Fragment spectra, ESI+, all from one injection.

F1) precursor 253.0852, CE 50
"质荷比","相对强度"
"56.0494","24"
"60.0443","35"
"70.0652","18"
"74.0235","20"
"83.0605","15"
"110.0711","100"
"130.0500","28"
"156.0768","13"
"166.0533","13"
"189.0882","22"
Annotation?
Tentative composition C8H17N2O5S+. tR 698 s.
Peak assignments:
  m/z 56.0494 C3H6N+
  m/z 60.0443 C2H6NO+
  m/z 70.0652 C4H8N+
  m/z 74.0235 C2H4NO2+
  m/z 83.0605 C4H7N2+
  m/z 130.0500 C5H8NO3+
  m/z 166.0533 C5H12NO3S+ loss of C3H5NO2

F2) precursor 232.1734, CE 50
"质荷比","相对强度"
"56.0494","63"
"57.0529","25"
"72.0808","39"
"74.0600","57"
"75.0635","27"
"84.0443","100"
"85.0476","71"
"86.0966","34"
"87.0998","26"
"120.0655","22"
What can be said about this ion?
C11H23N2O3+; most likely C11H22N2O3 as [M+H]+. No structure assigned. Likely class: Carboxylic acids and derivatives. What was isolated is the M+1 isotope of that ion. The spectrum may be mixed. tR 698 s.

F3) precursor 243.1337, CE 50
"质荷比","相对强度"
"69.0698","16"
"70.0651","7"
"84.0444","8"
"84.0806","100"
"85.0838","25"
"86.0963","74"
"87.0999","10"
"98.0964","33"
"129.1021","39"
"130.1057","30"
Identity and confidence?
Tentative composition C11H19N2O4+. Likely class: Carboxylic acids and derivatives. The spectrum may be mixed. tR 698 s.
Peak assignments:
  m/z 69.0698 C5H9+
  m/z 70.0651 C4H8N+
  m/z 84.0444 C4H6NO+
  m/z 84.0806 C5H10N+
  m/z 86.0963 C5H12N+
  m/z 98.0964 C6H12N+
  m/z 129.1021 C6H13N2O+

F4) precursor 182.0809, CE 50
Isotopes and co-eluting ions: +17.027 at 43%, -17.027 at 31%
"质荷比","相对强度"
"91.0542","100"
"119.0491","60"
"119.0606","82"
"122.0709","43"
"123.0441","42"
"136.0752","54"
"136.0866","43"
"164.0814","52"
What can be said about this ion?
Tentatively Tyrosine, NC(Cc1ccc(O)cc1)C(=O)O or a related isomer (C9H11NO3, [M+H]+). Likely class: Carboxylic acids and derivatives. tR 698 s.
Peak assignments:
  m/z 91.0542 C7H7+ loss of C2H5NO3
  m/z 119.0491 C8H7O+ loss of CH5NO2
  m/z 123.0441 C7H7O2+ loss of C2H5NO
  m/z 136.0752 C8H10NO+ loss of CH2O2
Candidates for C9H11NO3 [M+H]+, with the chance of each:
  Tyrosine, NC(Cc1ccc(O)cc1)C(=O)O (0.45)
  something else (0.55)

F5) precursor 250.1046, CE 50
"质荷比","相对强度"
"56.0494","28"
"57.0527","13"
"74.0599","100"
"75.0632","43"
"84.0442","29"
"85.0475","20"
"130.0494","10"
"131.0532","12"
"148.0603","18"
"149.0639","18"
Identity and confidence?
Fragments with one fitting formula: 148.0603 C5H10NO4+, 130.0494 C5H8NO3+, 84.0442 C4H6NO+, 74.0599 C3H8NO+, 56.0494 C3H6N+. Often a marker: 84.0442 (glutamate or glutamine fragment); isomers are possible. No formula scored well. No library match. The spectrum may be mixed. tR 699 s.

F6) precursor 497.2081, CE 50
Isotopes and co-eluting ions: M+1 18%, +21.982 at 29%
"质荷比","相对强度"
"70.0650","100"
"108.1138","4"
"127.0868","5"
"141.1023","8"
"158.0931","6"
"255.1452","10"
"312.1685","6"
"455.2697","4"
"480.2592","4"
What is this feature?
C18H33N4O12+; most likely C9H16N2O6 as [2M+H]+. No structure assigned. Likely class: Carboxylic acids and derivatives. This ion alone may not settle the call. tR 699 s.
Peak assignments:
  m/z 70.0650 C4H8N+
  m/z 127.0868 C6H11N2O+
  m/z 141.1023 C7H13N2O+
  m/z 158.0931 C6H12N3O2+
  m/z 255.1452 C11H19N4O3+

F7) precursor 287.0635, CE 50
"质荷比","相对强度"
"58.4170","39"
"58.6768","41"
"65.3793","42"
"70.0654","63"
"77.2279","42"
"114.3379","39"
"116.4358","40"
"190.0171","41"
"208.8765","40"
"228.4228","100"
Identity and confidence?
Tentative composition C9H16KN2O6+. This ion alone may not settle the call. Much of the strong signal is not assigned to this ion. tR 699 s.

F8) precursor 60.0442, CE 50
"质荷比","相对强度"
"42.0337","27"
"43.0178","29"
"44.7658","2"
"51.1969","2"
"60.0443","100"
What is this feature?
Ion formula C2H6NO+; adduct and structure open. May be an in-source fragment. tR 699 s.
Peak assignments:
  m/z 42.0337 C2H4N+ loss of H2O
  m/z 43.0178 C2H3O+ loss of NH3
  m/z 60.0443 C2H6NO+ precursor

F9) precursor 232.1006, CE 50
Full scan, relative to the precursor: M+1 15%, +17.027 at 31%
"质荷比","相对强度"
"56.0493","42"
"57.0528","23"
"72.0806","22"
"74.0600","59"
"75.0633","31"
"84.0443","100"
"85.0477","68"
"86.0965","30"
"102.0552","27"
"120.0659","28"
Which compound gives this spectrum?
Ion formula C9H15N2O5+; adduct and structure open. Likely class: Carboxylic acids and derivatives. What was isolated is the M+1 isotope of that ion. tR 700 s.

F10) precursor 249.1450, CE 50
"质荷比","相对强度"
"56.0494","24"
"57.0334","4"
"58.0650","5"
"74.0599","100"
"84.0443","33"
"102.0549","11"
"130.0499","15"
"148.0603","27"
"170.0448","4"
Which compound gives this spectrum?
Tentative composition C10H21N2O5+. Likely class: Carboxylic acids and derivatives. The spectrum may be mixed. tR 700 s.
Peak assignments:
  m/z 56.0494 C3H6N+
  m/z 57.0334 C3H5O+
  m/z 58.0650 C3H8N+
  m/z 74.0599 C3H8NO+
  m/z 84.0443 C4H6NO+
  m/z 102.0549 C4H8NO2+
  m/z 130.0499 C5H8NO3+
  m/z 148.0603 C5H10NO4+

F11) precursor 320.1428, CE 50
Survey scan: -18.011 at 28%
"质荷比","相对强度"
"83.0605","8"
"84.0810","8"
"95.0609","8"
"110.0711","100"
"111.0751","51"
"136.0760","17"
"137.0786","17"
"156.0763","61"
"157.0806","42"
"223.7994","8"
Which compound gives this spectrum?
Likely YH dipeptide, NC(Cc1ccc(O)cc1)C(=O)NC(Cc1cnc[nH]1)C(=O)O or a close isomer (C15H18N4O4, [M+H]+). Likely class: Carboxylic acids and derivatives. What was isolated is the M+1 isotope of that ion. tR 700 s.

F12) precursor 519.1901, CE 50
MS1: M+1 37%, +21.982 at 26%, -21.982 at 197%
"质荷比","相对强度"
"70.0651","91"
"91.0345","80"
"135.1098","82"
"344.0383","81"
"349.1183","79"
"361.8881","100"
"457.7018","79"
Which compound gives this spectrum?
Tentative composition C18H32N4NaO12+. This ion alone may not settle the call. Much of the strong signal is not assigned to this ion. tR 701 s.

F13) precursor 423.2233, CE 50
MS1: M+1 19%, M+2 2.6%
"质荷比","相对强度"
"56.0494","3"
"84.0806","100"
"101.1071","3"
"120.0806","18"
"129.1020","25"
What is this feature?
Tentatively Lys-Phe-Glu, NCCCCC(N)C(=O)NC(Cc1ccccc1)C(=O)NC(CCC(=O)O)C(=O)O or a related isomer (C20H30N4O6, [M+H]+). Likely class: Polypeptides. tR 702 s.
Peak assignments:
  m/z 84.0806 C5H10N+
  m/z 120.0806 C8H10N+
  m/z 129.1020 C6H13N2O+
Candidates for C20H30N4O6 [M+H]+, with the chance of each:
  Lys-Phe-Glu, NCCCCC(N)C(=O)NC(Cc1ccccc1)C(=O)NC(CCC(=O)O)C(=O)O (0.70)
  something else (0.30)

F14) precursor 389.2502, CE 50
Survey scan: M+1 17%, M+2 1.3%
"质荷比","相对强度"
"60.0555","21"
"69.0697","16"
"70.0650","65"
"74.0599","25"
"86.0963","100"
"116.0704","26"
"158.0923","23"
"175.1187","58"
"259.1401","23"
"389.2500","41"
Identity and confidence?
Tentatively Ile-Thr-Arg, CCC(C)C(N)C(=O)NC(C(=O)NC(CCCN=C(N)N)C(=O)O)C(C)O or a related isomer (C16H32N6O5, [M+H]+). Likely class: Polypeptides. tR 702 s.
Peak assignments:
  m/z 69.0697 C5H9+
  m/z 70.0650 C4H8N+
  m/z 74.0599 C3H8NO+
  m/z 86.0963 C5H12N+
  m/z 116.0704 C5H10NO2+
  m/z 158.0923 C6H12N3O2+
  m/z 175.1187 C6H15N4O2+
  m/z 259.1401 C10H19N4O4+
  m/z 389.2500 C16H33N6O5+ precursor
Candidates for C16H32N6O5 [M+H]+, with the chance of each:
  Ile-Thr-Arg, CCC(C)C(N)C(=O)NC(C(=O)NC(CCCN=C(N)N)C(=O)O)C(C)O (0.33)
  leucylthreonylarginine, CC(C)CC(N)C(=O)NC(C(=O)NC(CCCN=C(N)N)C(=O)O)C(C)O (0.03)
  something else (0.64)

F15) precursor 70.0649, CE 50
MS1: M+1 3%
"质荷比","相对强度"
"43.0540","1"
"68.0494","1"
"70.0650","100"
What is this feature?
Ion formula C4H8N+; adduct and structure open. May be an in-source fragment. tR 702 s.
Peak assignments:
  m/z 43.0540 C3H7+ loss of HCN
  m/z 70.0650 C4H8N+ precursor

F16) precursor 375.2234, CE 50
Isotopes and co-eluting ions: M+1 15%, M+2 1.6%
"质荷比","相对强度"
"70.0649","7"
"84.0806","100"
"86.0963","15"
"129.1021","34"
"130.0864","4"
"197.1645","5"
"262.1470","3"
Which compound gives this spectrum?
C16H31N4O6+; most likely C16H30N4O6 as [M+H]+. No structure assigned. tR 702 s.
Peak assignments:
  m/z 70.0649 C4H8N+
  m/z 84.0806 C5H10N+
  m/z 86.0963 C5H12N+
  m/z 129.1021 C6H13N2O+
  m/z 197.1645 C11H21N2O+
Candidates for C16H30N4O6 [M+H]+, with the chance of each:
  isoleucylaspartyllysine, CCC(C)C(N)C(=O)NC(CC(=O)O)C(=O)NC(CCCCN)C(=O)O (0.24)
  leucylaspartyllysine, CC(C)CC(N)C(=O)NC(CC(=O)O)C(=O)NC(CCCCN)C(=O)O (0.07)
  something else (0.69)

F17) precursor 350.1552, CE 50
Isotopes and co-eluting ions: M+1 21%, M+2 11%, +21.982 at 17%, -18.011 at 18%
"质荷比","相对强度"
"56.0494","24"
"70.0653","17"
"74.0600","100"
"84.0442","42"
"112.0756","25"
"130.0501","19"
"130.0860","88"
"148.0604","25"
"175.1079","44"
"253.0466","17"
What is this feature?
Tentatively Thr-Thr-Glu, CC(O)C(N)C(=O)NC(C(=O)NC(CCC(=O)O)C(=O)O)C(C)O or a related isomer (C13H23N3O8, [M+H]+). Likely class: Polypeptides. tR 702 s.
Peak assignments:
  m/z 56.0494 C3H6N+
  m/z 70.0653 C4H8N+
  m/z 74.0600 C3H8NO+
  m/z 84.0442 C4H6NO+
  m/z 112.0756 C6H10NO+
  m/z 130.0501 C5H8NO3+
  m/z 130.0860 C6H12NO2+
  m/z 148.0604 C5H10NO4+
  m/z 175.1079 C7H15N2O3+
Candidates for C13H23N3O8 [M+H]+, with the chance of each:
  Thr-Thr-Glu, CC(O)C(N)C(=O)NC(C(=O)NC(CCC(=O)O)C(=O)O)C(C)O (0.51)
  something else (0.49)

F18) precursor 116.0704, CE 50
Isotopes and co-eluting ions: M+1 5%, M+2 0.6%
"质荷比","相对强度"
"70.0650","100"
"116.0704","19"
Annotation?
Likely Proline, O=C(O)C1CCCN1 (C5H9NO2, [M+H]+). Likely class: Carboxylic acids and derivatives. This scan alone may not settle the call. tR 703 s.
Peak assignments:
  m/z 70.0650 C4H8N+ pyrrolinium (proline/pyrrolidine immonium)
  m/z 116.0704 C5H10NO2+ precursor
Candidates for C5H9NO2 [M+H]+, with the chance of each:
  Proline, O=C(O)C1CCCN1 (0.73)
  something else (0.27)

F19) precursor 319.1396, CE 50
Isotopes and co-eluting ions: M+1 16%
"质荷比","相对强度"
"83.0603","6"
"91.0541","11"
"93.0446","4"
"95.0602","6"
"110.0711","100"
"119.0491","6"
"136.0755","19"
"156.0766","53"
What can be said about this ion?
Likely YH dipeptide, NC(Cc1ccc(O)cc1)C(=O)NC(Cc1cnc[nH]1)C(=O)O or a close isomer (C15H18N4O4, [M+H]+). Likely class: Carboxylic acids and derivatives. tR 703 s.
Peak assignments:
  m/z 83.0603 C4H7N2+
  m/z 91.0541 C7H7+
  m/z 93.0446 C5H5N2+
  m/z 95.0602 C5H7N2+
  m/z 110.0711 C5H8N3+
  m/z 119.0491 C8H7O+
  m/z 136.0755 C8H10NO+
  m/z 156.0766 C6H10N3O2+
Candidates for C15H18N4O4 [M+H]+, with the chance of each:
  YH dipeptide, NC(Cc1ccc(O)cc1)C(=O)NC(Cc1cnc[nH]1)C(=O)O (0.77)
  something else (0.23)

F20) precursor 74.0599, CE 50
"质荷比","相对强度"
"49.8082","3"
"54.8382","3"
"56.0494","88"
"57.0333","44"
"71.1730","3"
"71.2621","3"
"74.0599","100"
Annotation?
C3H8NO+; most likely C3H7NO as [M+H]+. No structure assigned. tR 703 s.
Peak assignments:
  m/z 56.0494 C3H6N+ loss of H2O
  m/z 57.0333 C3H5O+ loss of NH3
  m/z 74.0599 C3H8NO+ precursor
Candidates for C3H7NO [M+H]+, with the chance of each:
  Aminoacetone, CC(=O)CN (0.39)
  Propanamide, CCC(N)=O (0.09)
  2-aminoprop-2-en-1-ol, C=C(N)CO (0.03)
  something else (0.49)

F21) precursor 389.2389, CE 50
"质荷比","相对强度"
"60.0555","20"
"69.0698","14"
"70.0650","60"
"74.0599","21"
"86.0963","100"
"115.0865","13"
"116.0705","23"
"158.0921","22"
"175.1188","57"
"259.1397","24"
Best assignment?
C17H33N4O6+; most likely C17H32N4O6 as [M+H]+. No structure assigned. Likely class: Polypeptides. This scan alone may not settle the call. The spectrum may be mixed. tR 703 s.
Peak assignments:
  m/z 69.0698 C5H9+
  m/z 70.0650 C4H8N+
  m/z 74.0599 C3H8NO+
  m/z 86.0963 C5H12N+
  m/z 115.0865 C5H11N2O+
  m/z 116.0705 C5H10NO2+
  m/z 158.0921 C6H12N3O2+
  m/z 175.1188 C6H15N4O2+
  m/z 259.1397 C10H19N4O4+
Candidates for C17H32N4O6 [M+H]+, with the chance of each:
  Lys-Ile-Glu, CCC(C)C(NC(=O)C(N)CCCCN)C(=O)NC(CCC(=O)O)C(=O)O (0.27)
  Lys-Leu-Glu, CC(C)CC(NC(=O)C(N)CCCCN)C(=O)NC(CCC(=O)O)C(=O)O (0.10)
  something else (0.63)

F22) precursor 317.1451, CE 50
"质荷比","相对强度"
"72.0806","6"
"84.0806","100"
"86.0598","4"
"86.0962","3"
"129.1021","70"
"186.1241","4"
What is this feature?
Tentative formulas, best first: C12H21N4O6+ 0.79. Top candidate: [M+H]+ of C12H20N4O6. Under C12H21N4O6+: assigned ions: 129.1021 C6H13N2O+, 86.0598 C4H8NO+, 84.0806 C5H10N+, 72.0806 C4H10N+. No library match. The spectrum may be mixed. tR 703 s.

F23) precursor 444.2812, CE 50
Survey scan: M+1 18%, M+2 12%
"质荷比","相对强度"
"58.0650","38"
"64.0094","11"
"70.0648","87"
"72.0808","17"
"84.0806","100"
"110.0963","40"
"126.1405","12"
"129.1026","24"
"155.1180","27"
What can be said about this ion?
Tentative formulas, best first: C20H38N5O6+ 0.70. Top candidate: [M+H]+ of C20H37N5O6. Under C20H38N5O6+: peaks explained: 155.1180 C8H15N2O+, 129.1026 C6H13N2O+, 110.0963 C7H12N+, 84.0806 C5H10N+, 72.0808 C4H10N+, 70.0648 C4H8N+, 58.0650 C3H8N+. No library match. tR 703 s.

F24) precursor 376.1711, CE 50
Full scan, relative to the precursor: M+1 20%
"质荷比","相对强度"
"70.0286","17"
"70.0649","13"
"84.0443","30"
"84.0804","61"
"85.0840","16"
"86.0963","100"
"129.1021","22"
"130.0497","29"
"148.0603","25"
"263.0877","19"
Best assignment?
C15H26N3O8+; most likely C15H25N3O8 as [M+H]+. No structure assigned. tR 704 s.
Peak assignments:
  m/z 70.0286 C3H4NO+
  m/z 70.0649 C4H8N+
  m/z 84.0443 C4H6NO+
  m/z 84.0804 C5H10N+
  m/z 86.0963 C5H12N+
  m/z 129.1021 C6H13N2O+
  m/z 130.0497 C5H8NO3+
  m/z 148.0603 C5H10NO4+
  m/z 263.0877 C9H15N2O7+
Candidates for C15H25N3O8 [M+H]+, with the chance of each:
  Leu-Asp-Glu, CC(C)CC(N)C(=O)NC(CC(=O)O)C(=O)NC(CCC(=O)O)C(=O)O (0.13)
  Ile-Asp-Glu, CCC(C)C(N)C(=O)NC(CC(=O)O)C(=O)NC(CCC(=O)O)C(=O)O (0.08)
  something else (0.79)

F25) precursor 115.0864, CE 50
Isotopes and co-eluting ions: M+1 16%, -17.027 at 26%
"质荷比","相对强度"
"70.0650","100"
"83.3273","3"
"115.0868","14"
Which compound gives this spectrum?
Ion formula C5H11N2O+; adduct and structure open. Likely class: Carboxylic acids and derivatives. This scan alone may not settle the call. tR 704 s.
Peak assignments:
  m/z 70.0650 C4H8N+ loss of CH3NO
  m/z 115.0868 C5H11N2O+ precursor
Candidates, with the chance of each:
  Ornithine, NCCCC(N)C(=O)O as [M+H-H2O]+ (0.30)
  prolinamide, NC(=O)C1CCCN1 as [M+H]+ (0.09)
  3-aminopiperidin-2-one, NC1CCCNC1=O as [M+H]+ (0.04)
  something else (0.57)

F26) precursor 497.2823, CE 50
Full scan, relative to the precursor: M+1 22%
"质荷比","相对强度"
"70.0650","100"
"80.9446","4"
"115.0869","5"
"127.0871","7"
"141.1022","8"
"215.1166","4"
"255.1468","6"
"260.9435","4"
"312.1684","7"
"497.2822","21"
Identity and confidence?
Tentatively Enterostatin, CC(N)C(=O)N1CCCC1C(=O)NCC(=O)N1CCCC1C(=O)NC(CCCNC(=N)N)C(=O)O or a related isomer (C21H36N8O6, [M+H]+). Likely class: Polypeptides. tR 704 s.
Peak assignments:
  m/z 70.0650 C4H8N+
  m/z 115.0869 C5H11N2O+
  m/z 127.0871 C6H11N2O+
  m/z 141.1022 C7H13N2O+
  m/z 497.2822 C21H37N8O6+ precursor
Candidates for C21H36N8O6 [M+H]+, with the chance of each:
  Enterostatin, CC(N)C(=O)N1CCCC1C(=O)NCC(=O)N1CCCC1C(=O)NC(CCCNC(=N)N)C(=O)O (0.62)
  CC(NC(=O)C1CCCN1)C(=O)NCC(=O)N1CCCC1C(=O)NC(CCCNC(=N)N)C(=O)O (in silico) (0.03)
  something else (0.35)

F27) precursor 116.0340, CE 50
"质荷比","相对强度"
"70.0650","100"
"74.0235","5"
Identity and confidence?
Ion formula C4H6NO3+; adduct and structure open. This ion alone may not settle the call. Much of the strong signal is not assigned to this ion. The spectrum may be mixed. tR 705 s.

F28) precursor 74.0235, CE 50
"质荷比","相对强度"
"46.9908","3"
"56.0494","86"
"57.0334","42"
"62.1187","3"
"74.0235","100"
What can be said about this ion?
Ion formula C2H4NO2+; adduct and structure open. May be an in-source fragment. tR 705 s.

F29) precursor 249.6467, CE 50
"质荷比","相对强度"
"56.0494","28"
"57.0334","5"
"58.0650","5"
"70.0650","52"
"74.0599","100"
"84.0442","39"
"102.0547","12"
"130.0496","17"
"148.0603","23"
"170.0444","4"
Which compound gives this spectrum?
No formula scored well. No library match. The spectrum may be mixed. tR 705 s.

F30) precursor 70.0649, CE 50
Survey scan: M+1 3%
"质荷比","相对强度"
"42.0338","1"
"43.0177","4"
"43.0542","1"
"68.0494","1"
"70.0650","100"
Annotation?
C4H8N+; most likely C4H7N as [M+H]+. No structure assigned. tR 706 s.

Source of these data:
Organism: Escherichia coli
Instrument: Thermo Orbitrap Exploris 240
Sample: strain: clinical isolate; time: 0 h; material: culture supernatant; dose: 4x MIC
Dataset: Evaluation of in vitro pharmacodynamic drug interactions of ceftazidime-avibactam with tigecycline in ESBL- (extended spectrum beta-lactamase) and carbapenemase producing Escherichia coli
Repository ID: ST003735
